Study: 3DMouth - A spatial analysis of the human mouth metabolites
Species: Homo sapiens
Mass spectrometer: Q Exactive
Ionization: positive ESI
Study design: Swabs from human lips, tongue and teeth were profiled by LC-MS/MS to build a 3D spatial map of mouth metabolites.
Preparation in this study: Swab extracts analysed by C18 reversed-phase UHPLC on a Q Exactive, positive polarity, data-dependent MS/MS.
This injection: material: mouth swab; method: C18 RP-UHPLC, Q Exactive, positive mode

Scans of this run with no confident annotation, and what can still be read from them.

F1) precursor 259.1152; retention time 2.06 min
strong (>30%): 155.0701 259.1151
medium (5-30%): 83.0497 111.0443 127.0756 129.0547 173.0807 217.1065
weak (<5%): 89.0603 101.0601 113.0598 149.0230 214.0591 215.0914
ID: Fragments with one fitting formula: 83.0497 C5H7O+.

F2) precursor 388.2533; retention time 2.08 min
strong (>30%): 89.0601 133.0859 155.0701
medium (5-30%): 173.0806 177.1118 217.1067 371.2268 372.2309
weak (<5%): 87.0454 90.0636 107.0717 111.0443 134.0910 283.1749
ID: [M+NH4]+ of C16H34O9; best candidate, uncertain: Octaethylene glycol, OCCOCCOCCOCCOCCOCCOCCOCCO. Class: Organooxygen compounds. Confidence 0.54.
Ranked candidates for C16H34O9 [M+NH4]+: Octaethylene glycol, OCCOCCOCCOCCOCCOCCOCCOCCO, p=54%; not listed, p=46%
Peak assignments: 89.0601 = C4H9O2+; 111.0443 = C6H7O2+; 173.0806 = C8H13O4+; 177.1118 = C8H17O4+; 371.2268 = C16H35O9+ (NH3 lost)

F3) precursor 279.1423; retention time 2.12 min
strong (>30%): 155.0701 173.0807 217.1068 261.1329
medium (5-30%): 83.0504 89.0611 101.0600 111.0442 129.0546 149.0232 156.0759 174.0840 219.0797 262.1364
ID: [M+H]+ of C12H22O7; a weak lead is O=C(CCCCC(=O)OCCOCCO)OCCO or something close to it. Class: Fatty Acyls. Confidence 0.52.
Ranked candidates for C12H22O7 [M+H]+: O=C(CCCCC(=O)OCCOCCO)OCCO, p=27%; 6-[2-[2-(2-hydroxyethoxy)ethoxy]ethoxy]-6-oxohexanoic acid, O=C(O)CCCCC(=O)OCCOCCOCCO, p=3%; not listed, p=70%
Peak assignments: 101.0600 = C5H9O2+ (C7H14O5 lost); 111.0442 = C6H7O2+ (C6H16O5 lost); 129.0546 = C6H9O3+ (C6H14O4 lost); 149.0232 = C8H5O3+ (C4H18O4 lost); 173.0807 = C8H13O4+ (C4H10O3 lost); 217.1068 = C10H17O5+ (C2H6O2 lost); 261.1329 = C12H21O6+ (H2O lost)

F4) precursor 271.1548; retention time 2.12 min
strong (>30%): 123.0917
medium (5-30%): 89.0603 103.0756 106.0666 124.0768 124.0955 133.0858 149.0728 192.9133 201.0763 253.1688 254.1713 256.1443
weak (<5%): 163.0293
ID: Likely formula C15H18N4O ([M+H]+, ion C15H19N4O+). Class: Benzene and substituted derivatives. This scan alone may not settle the call. Confidence 0.74.
Ranked candidates for C15H18N4O [M+H]+: 1,3-bis(3-amino-4-methylphenyl)urea, Cc1ccc(NC(=O)Nc2ccc(C)c(N)c2)cc1N, p=12%; 1,3-bis(5-amino-2-methylphenyl)urea, Cc1ccc(N)cc1NC(=O)Nc1cc(N)ccc1C, p=10%; not listed, p=78%
Peak assignments: 123.0917 = C7H11N2+ (C8H8N2O lost); 124.0768 = C7H10NO+ (C8H9N3 lost)

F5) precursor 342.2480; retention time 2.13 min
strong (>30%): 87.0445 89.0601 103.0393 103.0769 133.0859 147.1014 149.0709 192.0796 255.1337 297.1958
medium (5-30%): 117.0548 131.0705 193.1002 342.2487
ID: Tentative composition C15H36NO7+. This scan alone may not settle the call.

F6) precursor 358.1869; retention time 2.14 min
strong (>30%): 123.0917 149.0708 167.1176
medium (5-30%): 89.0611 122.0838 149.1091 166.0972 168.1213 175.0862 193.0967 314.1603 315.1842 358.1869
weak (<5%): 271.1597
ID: Likely formula C18H23N5O3 ([M+H]+, ion C18H24N5O3+). Confidence 0.87.
Peak assignments: 123.0917 = C7H11N2+; 149.0708 = C8H9N2O+; 166.0972 = C8H12N3O+ (C10H12N2O2 lost); 167.1176 = C9H15N2O+ (C9H9N3O2 lost); 175.0862 = C10H11N2O+ (C8H13N3O2 lost); 193.0967 = C10H13N2O2+ (C8H11N3O lost); 314.1603 = C16H20N5O2+ (C2H4O lost); 315.1842 = C17H23N4O2+ (HNCO lost); 358.1869 = C18H24N5O3+ precursor

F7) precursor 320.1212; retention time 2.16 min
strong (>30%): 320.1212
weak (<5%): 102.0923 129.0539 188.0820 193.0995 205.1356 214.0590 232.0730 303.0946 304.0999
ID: Likely formula C13H19N3O5 ([M+Na]+, ion C13H19N3NaO5+). Confidence 0.88.
Peak assignments: 102.0923 = C5H12NO+; 188.0820 = C10H10N3O+ (C3H9NaO4 lost); 214.0590 = C9H9N3NaO2+ (C4H10O3 lost); 232.0730 = C11H10N3O3+ (C2H9NaO2 lost); 303.0946 = C13H16N2NaO5+ (NH3 lost); 320.1212 = C13H19N3NaO5+ precursor

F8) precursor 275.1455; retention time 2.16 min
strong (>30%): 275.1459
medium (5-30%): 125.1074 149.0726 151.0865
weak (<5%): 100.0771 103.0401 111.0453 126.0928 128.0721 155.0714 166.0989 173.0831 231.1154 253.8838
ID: The ion is C11H24NaO6+. Another ion of the same compound would help confirm this.

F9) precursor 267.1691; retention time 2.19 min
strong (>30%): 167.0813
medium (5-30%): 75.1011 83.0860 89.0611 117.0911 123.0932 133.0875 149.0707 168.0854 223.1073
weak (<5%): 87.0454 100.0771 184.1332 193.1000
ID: Tentative composition C14H23N2O3+. Confidence 0.86.
Peak assignments: 83.0860 = C6H11+ (C8H12N2O3 lost); 117.0911 = C6H13O2+ (C8H10N2O lost); 149.0707 = C8H9N2O+ (C6H14O2 lost); 167.0813 = C8H11N2O2+ (C6H12O lost); 184.1332 = C10H18NO2+ (C4H5NO lost); 223.1073 = C11H15N2O3+ (C3H8 lost)

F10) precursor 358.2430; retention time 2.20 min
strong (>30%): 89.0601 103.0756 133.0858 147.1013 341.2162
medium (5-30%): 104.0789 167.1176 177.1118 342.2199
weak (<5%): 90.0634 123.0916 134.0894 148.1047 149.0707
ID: Likely COCCOCCOCCOCCOCCOCCOCCO (C15H32O8, [M+NH4]+). Class: Organooxygen compounds. Confidence 0.76.
Ranked candidates for C15H32O8 [M+NH4]+: COCCOCCOCCOCCOCCOCCOCCO, p=76%; not listed, p=24%
Peak assignments: 89.0601 = C4H9O2+; 103.0756 = C5H11O2+ (*CCOCCOC); 147.1013 = C7H15O3+ (*CCOCCOCCOC); 177.1118 = C8H17O4+ (C7H19NO4 lost); 341.2162 = C15H33O8+ (NH3 lost)

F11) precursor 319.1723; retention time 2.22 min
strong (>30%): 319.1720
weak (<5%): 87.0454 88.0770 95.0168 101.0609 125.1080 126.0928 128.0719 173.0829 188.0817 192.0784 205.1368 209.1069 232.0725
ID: The ion is C13H28NaO7+. Another ion of the same compound would help confirm this.

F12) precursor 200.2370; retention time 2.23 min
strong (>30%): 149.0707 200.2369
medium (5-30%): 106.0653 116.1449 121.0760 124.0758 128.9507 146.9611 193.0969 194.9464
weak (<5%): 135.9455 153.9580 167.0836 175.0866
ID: Tentative composition C13H30N+. This scan alone may not settle the call.

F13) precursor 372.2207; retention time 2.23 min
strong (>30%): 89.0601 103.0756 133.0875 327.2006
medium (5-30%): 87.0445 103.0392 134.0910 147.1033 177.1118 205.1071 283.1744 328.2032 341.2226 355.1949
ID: Fragments with one fitting formula: 103.0392 C4H7O3+, 89.0601 C4H9O2+, 87.0445 C4H7O2+.

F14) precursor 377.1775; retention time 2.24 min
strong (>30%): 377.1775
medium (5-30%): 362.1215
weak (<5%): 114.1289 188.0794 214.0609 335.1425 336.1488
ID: Tentative composition C15H30NaO9+. Another ion of the same compound would help confirm this.

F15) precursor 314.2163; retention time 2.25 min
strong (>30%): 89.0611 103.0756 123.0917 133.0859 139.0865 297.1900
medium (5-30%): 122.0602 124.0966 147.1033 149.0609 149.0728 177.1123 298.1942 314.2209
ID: Likely formula C13H28O7 ([M+NH4]+, ion C13H32NO7+).

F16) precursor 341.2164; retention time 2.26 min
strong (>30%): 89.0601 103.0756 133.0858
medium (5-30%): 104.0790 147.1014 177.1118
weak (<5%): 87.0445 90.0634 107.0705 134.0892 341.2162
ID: [M+H]+ of C15H32O8; a weak lead is COCCOCCOCCOCCOCCOCCOCCO or something close to it. Class: Organooxygen compounds. Confidence 0.52.
Ranked candidates for C15H32O8 [M+H]+: COCCOCCOCCOCCOCCOCCOCCO, p=41%; not listed, p=59%
Peak assignments: 89.0601 = C4H9O2+; 103.0756 = C5H11O2+; 147.1014 = C7H15O3+ (C8H18O5 lost); 177.1118 = C8H17O4+ (C7H16O4 lost); 341.2162 = C15H33O8+ precursor

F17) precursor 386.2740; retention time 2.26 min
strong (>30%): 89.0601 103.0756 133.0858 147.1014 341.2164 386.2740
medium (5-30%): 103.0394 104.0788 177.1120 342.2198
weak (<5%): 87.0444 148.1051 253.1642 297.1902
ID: Tentative composition C17H40NO8+. Confidence 0.59.
Peak assignments: 87.0444 = C4H7O2+; 89.0601 = C4H9O2+; 103.0394 = C4H7O3+; 103.0756 = C5H11O2+; 147.1014 = C7H15O3+; 177.1120 = C8H17O4+; 253.1642 = C11H25O6+ (C6H15NO2 lost); 297.1902 = C13H29O7+ (C4H11NO lost); 341.2164 = C15H33O8+ (C2H7N lost); 386.2740 = C17H40NO8+ precursor

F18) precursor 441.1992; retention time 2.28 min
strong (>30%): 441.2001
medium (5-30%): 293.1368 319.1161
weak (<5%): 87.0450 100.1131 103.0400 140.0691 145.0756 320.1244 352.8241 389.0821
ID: Formula candidates: C19H29N4O8+ (89% of fragment height).

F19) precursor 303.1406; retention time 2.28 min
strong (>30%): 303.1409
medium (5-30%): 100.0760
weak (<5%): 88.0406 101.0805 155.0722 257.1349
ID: Tentative composition C12H24NaO7+. Another ion of the same compound would help confirm this.

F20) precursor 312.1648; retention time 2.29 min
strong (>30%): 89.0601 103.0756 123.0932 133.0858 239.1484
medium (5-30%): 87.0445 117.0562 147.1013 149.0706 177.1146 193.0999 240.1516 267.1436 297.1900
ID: Formula candidates: C12H26NO8+ (57% of fragment height). Precursor loses CH3NO to 267.1436. Fragments with one fitting formula: 89.0601 C4H9O2+, 87.0445 C4H7O2+.

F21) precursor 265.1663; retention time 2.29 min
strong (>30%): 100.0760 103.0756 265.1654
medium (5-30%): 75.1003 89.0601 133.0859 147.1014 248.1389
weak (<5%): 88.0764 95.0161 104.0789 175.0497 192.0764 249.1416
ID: Tentative composition C13H21N4O2+. This scan alone may not settle the call. Confidence 0.76.
Peak assignments: 100.0760 = C5H10NO+ (C8H11N3O lost); 103.0756 = C5H11O2+ (C8H10N4 lost); 192.0764 = C9H10N3O2+ (C4H11N lost); 248.1389 = C13H18N3O2+ (NH3 lost); 265.1654 = C13H21N4O2+ precursor

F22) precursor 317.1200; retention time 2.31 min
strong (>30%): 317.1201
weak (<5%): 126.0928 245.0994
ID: Likely formula C12H22O8 ([M+Na]+, ion C12H22NaO8+). This scan alone may not settle the call. Confidence 0.70.
Ranked candidates for C12H22O8 [M+Na]+: O=C(O)CCOCCOCCOCCOCCC(=O)O, p=26%; C=CC(=O)OCC(O)COCC(O)COCC(O)CO, p=4%; not listed, p=70%
Peak assignments: 245.0994 = C9H18NaO6+ (C3H4O2 lost); 317.1201 = C12H22NaO8+ precursor

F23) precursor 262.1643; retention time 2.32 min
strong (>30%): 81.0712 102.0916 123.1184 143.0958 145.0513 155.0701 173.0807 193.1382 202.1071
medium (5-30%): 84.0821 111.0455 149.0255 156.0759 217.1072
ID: Tentative composition C12H24NO5+. This scan alone may not settle the call.

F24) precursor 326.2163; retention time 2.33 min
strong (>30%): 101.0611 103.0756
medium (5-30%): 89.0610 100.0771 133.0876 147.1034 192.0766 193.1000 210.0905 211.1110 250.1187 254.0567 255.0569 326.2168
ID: Tentative composition C14H32NO7+. This scan alone may not settle the call.

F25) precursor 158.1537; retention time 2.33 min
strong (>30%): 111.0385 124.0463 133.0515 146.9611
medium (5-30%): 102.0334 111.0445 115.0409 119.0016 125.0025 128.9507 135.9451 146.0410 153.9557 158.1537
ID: Tentative composition C9H20NO+. Much of the strong signal is not assigned to this ion.

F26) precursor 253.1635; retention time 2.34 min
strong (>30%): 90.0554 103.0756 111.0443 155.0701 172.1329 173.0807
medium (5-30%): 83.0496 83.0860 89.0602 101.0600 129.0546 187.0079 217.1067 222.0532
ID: Tentative composition C11H25O6+. This scan alone may not settle the call. Confidence 0.64.
Peak assignments: 83.0496 = C5H7O+ (C6H18O5 lost); 83.0860 = C6H11+ (C5H14O6 lost); 89.0602 = C4H9O2+ (C7H16O4 lost); 101.0600 = C5H9O2+ (C6H16O4 lost); 103.0756 = C5H11O2+ (C6H14O4 lost); 111.0443 = C6H7O2+ (C5H18O4 lost); 129.0546 = C6H9O3+ (C5H16O3 lost); 173.0807 = C8H13O4+ (C3H12O2 lost)

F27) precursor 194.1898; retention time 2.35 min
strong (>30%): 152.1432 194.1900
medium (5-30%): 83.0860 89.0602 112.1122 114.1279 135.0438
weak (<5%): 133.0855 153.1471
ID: Tentative composition C13H24N+. Confidence 0.69.
Peak assignments: 83.0860 = C6H11+ (C7H13N lost); 112.1122 = C7H14N+ (C6H10 lost); 114.1279 = C7H16N+ (C6H8 lost); 152.1432 = C10H18N+ (C3H6 lost); 194.1900 = C13H24N+ precursor

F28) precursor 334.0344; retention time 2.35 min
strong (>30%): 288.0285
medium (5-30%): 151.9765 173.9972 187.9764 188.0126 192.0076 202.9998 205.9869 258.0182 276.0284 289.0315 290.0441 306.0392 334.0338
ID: Reads as iron adduct ion (FeC11H18O8+). Confidence 0.80.

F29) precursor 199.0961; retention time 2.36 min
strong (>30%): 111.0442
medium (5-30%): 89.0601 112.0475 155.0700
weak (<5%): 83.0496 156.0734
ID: Tentative composition C10H15O4+. Confidence 0.69.
Peak assignments: 89.0601 = C4H9O2+ (C6H6O2 lost); 111.0442 = C6H7O2+ (C4H8O2 lost)
